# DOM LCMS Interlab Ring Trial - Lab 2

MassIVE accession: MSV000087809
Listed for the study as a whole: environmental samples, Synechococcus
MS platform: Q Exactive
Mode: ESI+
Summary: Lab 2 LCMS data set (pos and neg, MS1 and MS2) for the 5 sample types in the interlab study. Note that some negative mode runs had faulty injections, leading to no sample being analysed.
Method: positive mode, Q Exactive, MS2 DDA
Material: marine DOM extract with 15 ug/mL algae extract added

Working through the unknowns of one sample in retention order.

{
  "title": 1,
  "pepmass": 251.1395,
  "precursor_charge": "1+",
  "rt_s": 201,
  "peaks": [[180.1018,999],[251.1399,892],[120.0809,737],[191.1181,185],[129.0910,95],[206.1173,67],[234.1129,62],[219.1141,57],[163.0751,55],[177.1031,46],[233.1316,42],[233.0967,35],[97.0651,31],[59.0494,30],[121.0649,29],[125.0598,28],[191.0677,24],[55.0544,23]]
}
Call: [M+H]+ of C13H18N2O3; a weak lead is COC(=O)C(Cc1ccccc1)NC(=O)C(C)N or something close to it. Class: Carboxylic acids and derivatives.
Chance of each structure for C13H18N2O3 [M+H]+: COC(=O)C(Cc1ccccc1)NC(=O)C(C)N 0.62; something else 0.38
Annotated peaks: m/z 120.0809 C8H10N+; m/z 129.0910 C7H13O2+; m/z 163.0751 C10H11O2+ (C3H8N2O lost); m/z 177.1031 C10H13N2O+ (C3H6O2 lost); m/z 180.1018 C10H14NO2+ (C3H5NO lost); m/z 191.1181 C11H15N2O+ (C2H4O2 lost); m/z 206.1173 C12H16NO2+ (CH3NO lost); m/z 234.1129 C13H16NO3+ (NH3 lost); m/z 251.1399 C13H19N2O3+ (precursor)

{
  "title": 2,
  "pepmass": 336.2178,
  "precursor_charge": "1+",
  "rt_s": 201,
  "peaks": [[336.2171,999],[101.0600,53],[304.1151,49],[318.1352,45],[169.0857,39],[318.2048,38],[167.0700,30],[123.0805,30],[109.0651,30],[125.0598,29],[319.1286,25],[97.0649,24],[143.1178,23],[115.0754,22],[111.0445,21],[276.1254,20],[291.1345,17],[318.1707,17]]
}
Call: Best ion formula, uncertain: C19H30NO4+. Another ion of the same compound would help confirm this.
Annotated peaks: m/z 97.0649 C6H9O+; m/z 101.0600 C5H9O2+; m/z 109.0651 C7H9O+; m/z 111.0445 C6H7O2+; m/z 115.0754 C6H11O2+; m/z 125.0598 C7H9O2+; m/z 167.0700 C9H11O3+; m/z 169.0857 C9H13O3+; m/z 336.2171 C19H30NO4+ (precursor)

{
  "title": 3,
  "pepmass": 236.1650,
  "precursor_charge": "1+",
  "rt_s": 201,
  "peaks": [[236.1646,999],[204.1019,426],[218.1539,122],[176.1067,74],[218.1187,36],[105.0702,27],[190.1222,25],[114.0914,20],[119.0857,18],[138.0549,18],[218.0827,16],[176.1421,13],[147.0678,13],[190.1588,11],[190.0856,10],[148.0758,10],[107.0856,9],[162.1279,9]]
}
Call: Ion formula C14H22NO2+; adduct and structure open.
